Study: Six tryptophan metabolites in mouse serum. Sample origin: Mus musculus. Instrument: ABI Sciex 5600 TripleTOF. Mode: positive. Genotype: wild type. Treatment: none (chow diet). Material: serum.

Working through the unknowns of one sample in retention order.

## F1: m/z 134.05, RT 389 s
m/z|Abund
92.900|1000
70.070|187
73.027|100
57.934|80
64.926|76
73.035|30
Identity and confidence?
Likely inorganic or metal-containing ion. A better scan would help confirm this. Confidence 0.78.

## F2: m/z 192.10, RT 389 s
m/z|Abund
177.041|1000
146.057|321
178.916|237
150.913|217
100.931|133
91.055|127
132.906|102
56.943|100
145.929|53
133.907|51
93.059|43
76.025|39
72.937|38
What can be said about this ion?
Likely inorganic or metal-containing ion. A better scan would help confirm this. Confidence 0.78.

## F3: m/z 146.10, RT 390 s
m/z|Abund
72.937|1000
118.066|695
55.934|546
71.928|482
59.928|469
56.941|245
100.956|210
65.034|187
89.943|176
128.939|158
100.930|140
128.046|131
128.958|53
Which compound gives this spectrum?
Likely inorganic or metal-containing ion. A better scan would help confirm this. Confidence 0.78.

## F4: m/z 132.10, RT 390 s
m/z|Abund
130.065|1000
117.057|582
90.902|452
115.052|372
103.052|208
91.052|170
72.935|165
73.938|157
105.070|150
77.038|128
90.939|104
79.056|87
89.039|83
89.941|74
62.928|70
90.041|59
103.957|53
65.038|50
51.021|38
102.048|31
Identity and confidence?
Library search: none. No confident formula. The spectrum may be mixed.

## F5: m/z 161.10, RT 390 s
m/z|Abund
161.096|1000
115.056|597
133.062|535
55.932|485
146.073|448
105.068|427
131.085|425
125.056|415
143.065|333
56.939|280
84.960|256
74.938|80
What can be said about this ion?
Likely inorganic or metal-containing ion. A better scan would help confirm this. Confidence 0.78.

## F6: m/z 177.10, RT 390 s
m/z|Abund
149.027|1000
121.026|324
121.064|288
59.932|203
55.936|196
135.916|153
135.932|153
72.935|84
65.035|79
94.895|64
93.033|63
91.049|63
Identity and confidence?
Likely inorganic or metal-containing ion. A better scan would help confirm this. Confidence 0.78.

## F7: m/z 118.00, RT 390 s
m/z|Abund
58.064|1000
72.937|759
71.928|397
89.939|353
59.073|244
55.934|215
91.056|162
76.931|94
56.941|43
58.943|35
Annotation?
Likely inorganic or metal-containing ion. Confidence 0.80.

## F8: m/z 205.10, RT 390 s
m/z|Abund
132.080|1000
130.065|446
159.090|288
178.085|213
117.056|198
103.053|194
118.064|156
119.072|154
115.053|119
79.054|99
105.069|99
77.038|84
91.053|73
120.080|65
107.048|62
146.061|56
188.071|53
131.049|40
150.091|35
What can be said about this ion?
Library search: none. No confident formula. Small ions: 79.054 C6H7+.

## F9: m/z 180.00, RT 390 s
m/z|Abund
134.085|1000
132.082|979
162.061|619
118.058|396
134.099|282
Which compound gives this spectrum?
Likely inorganic or metal-containing ion. A better scan would help confirm this. Confidence 0.78.

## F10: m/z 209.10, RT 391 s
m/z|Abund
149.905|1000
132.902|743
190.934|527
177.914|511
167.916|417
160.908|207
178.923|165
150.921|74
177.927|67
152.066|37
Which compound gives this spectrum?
Likely inorganic or metal-containing ion. Confidence 0.80.

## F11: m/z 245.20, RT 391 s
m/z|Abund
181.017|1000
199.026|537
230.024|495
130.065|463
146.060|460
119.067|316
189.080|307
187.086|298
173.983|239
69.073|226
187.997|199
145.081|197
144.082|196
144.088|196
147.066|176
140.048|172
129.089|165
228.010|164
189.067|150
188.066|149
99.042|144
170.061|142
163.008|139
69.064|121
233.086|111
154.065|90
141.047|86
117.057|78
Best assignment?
Likely inorganic or metal-containing ion. A better scan would help confirm this. Confidence 0.78.

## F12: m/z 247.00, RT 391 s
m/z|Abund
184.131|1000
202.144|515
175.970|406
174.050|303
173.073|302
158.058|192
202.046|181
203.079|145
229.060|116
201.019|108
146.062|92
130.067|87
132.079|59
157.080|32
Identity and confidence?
Likely inorganic or metal-containing ion. A better scan would help confirm this. Confidence 0.78.

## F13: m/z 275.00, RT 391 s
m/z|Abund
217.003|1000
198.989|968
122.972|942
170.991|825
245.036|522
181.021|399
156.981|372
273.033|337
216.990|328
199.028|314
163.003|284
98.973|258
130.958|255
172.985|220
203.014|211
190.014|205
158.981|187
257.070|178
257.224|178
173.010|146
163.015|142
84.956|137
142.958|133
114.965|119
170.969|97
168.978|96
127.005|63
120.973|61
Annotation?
Likely inorganic or metal-containing ion. A better scan would help confirm this. Confidence 0.78.

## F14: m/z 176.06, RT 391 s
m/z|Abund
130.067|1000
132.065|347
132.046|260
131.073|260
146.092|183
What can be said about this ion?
Likely inorganic or metal-containing ion. A better scan would help confirm this. Confidence 0.78.

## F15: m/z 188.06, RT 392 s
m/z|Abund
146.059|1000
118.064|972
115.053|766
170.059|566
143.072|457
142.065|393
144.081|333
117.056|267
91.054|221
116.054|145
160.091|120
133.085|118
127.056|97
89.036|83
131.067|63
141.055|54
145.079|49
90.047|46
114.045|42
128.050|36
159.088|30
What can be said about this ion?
Likely inorganic or metal-containing ion. A better scan would help confirm this. Confidence 0.78.

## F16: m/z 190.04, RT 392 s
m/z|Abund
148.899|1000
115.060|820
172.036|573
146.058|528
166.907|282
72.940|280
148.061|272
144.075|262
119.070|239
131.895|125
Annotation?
Likely inorganic or metal-containing ion. A better scan would help confirm this. Confidence 0.78.

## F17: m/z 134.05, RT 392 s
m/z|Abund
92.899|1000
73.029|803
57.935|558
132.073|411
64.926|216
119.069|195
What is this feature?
Likely inorganic or metal-containing ion. A better scan would help confirm this. Confidence 0.78. The spectrum may be mixed.

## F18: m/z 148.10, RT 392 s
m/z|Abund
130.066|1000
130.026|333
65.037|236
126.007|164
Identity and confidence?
Likely inorganic or metal-containing ion. A better scan would help confirm this. Confidence 0.75.

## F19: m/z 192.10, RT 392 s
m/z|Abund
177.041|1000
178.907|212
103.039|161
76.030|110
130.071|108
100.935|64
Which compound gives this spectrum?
Likely inorganic or metal-containing ion. A better scan would help confirm this. Confidence 0.78.
